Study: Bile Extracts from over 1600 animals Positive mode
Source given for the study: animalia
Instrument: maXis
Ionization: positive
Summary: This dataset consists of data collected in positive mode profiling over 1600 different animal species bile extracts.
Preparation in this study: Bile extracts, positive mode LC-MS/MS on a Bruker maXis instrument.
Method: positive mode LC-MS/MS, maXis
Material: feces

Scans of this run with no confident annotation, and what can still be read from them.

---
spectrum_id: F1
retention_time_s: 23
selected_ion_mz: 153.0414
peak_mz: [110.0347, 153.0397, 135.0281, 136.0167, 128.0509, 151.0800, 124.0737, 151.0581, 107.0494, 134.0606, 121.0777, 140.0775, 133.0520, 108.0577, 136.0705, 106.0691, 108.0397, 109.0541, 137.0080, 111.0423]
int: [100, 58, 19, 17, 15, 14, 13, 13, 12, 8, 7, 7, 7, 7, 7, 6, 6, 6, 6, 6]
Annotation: Likely formula C5H4N4O2 ([M+H]+, ion C5H5N4O2+).

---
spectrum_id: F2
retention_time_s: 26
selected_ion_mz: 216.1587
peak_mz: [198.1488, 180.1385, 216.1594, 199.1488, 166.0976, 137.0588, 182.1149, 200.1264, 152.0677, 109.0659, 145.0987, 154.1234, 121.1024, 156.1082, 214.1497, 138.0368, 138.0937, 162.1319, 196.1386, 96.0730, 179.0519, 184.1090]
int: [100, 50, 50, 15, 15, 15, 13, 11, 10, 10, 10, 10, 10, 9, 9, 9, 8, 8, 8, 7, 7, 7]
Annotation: Likely formula C11H21NO3 ([M+H]+, ion C11H22NO3+).
Peak formulas, by exact mass: 216.1594 precursor; 200.1264 C10H18NO3+ (loss of CH4); 198.1488 C11H20NO2+ (loss of H2O); 180.1385 C11H18NO+ (loss of 2 H2O); 154.1234 C9H16NO+ (loss of C2H6O2); 121.1024 C9H13+ (loss of C2H9NO3); 109.0659 C7H9O+

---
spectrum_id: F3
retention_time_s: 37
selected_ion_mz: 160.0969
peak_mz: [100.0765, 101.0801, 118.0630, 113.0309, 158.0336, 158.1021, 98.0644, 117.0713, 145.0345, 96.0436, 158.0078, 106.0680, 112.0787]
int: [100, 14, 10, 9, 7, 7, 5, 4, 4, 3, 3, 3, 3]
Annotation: Mass differences fit C2H4O2 to 100.0765. Ranked ion formulas (unconfirmed): C7H14NO3+ (39% of fragment height).

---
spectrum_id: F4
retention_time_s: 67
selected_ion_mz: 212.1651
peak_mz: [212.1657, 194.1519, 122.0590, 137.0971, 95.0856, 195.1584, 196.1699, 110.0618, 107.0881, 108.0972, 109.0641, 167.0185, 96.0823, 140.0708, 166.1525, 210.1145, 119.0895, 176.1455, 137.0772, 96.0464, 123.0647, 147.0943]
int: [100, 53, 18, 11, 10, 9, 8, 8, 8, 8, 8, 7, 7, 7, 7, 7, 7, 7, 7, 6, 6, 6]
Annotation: Best ion formula, uncertain: C12H22NO2+.

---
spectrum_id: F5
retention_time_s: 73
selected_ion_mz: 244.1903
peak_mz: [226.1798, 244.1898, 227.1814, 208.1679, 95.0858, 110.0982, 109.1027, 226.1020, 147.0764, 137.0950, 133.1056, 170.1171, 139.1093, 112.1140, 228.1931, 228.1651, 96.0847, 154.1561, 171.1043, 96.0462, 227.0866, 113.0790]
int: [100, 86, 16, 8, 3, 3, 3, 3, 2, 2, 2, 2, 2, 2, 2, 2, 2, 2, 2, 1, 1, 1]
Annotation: Mass differences fit H2O to 226.1798. Ranked ion formulas (unconfirmed): C13H26NO3+ (46% of fragment height). The first would be C13H25NO3 as [M+H]+. If C13H26NO3+: peaks explained: 226.1798 C13H24NO2+, 208.1679 C13H22NO+.

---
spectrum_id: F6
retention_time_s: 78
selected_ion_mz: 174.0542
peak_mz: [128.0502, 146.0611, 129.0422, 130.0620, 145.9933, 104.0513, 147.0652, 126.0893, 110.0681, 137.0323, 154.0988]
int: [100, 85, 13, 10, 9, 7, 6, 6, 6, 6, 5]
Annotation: Mass differences fit CO to 146.0611, CH2O2 to 128.0502. Ranked ion formulas (unconfirmed): C10H8NO2+ (44% of fragment height). The first would be C10H7NO2 as [M+H]+. If C10H8NO2+: fragments: 146.0611 C9H8NO+, 128.0502 C9H6N+.

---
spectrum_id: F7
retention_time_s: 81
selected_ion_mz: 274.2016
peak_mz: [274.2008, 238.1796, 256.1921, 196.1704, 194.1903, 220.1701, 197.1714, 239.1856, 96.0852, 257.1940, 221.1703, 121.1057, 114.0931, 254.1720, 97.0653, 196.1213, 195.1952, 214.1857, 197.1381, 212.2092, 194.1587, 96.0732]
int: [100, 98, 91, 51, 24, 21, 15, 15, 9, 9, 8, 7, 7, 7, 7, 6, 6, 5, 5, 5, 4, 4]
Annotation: Likely formula C14H27NO4 ([M+H]+, ion C14H28NO4+).
Peak formulas, by exact mass: 274.2008 precursor; 256.1921 C14H26NO3+ (loss of H2O); 238.1796 C14H24NO2+ (loss of 2 H2O); 220.1701 C14H22NO+ (loss of 3 H2O); 196.1704 C12H22NO+ (loss of C2H6O3); 194.1903 C13H24N+ (loss of CH4O4); 97.0653 C6H9O+

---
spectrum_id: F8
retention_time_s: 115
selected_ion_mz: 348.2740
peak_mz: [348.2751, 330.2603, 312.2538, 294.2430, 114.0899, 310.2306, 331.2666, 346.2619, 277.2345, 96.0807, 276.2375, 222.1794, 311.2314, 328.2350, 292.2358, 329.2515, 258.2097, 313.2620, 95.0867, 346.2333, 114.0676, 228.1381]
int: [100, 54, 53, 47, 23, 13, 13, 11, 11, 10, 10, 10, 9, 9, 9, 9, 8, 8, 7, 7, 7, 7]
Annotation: Best ion formula, uncertain: C18H38NO5+. This spectrum alone may not be enough to confirm it.
Peak formulas, by exact mass: 348.2751 precursor; 330.2603 C18H36NO4+ (loss of H2O); 312.2538 C18H34NO3+ (loss of 2 H2O); 294.2430 C18H32NO2+ (loss of 3 H2O); 277.2345 C15H33O4+ (loss of C3H5NO); 114.0899 C6H12NO+; 96.0807 C6H10N+; 95.0867 C7H11+
